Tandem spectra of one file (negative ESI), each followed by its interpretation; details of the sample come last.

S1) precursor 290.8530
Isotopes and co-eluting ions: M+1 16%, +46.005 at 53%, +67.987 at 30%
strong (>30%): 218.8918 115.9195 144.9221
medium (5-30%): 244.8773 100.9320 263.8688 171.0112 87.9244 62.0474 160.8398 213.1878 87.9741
Likely inorganic or metal-containing ion. (p = 0.80). It comes off at 168 s. Collision energy 40.

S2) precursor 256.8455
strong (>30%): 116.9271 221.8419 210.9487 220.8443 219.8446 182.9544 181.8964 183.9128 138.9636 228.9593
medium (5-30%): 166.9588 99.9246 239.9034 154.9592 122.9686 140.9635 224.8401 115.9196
Likely inorganic or metal-containing ion. (p = 0.80) The spectrum may be mixed. It comes off at 168 s. Collision energy 40.

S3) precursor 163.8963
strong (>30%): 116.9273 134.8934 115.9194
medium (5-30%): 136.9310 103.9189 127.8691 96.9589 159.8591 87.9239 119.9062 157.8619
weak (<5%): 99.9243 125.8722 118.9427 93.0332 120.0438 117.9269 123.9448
Likely inorganic or metal-containing ion. (p = 0.80). It comes off at 169 s. Collision energy 40.

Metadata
Sample origin: Edwardsiella tarda
MS platform: Agilent 6470A
Medium: M9 minimal medium
Treatment: control (no arginine)
Strain: ATCC 15947
Material: Bacterial cells
Time: 5 h
This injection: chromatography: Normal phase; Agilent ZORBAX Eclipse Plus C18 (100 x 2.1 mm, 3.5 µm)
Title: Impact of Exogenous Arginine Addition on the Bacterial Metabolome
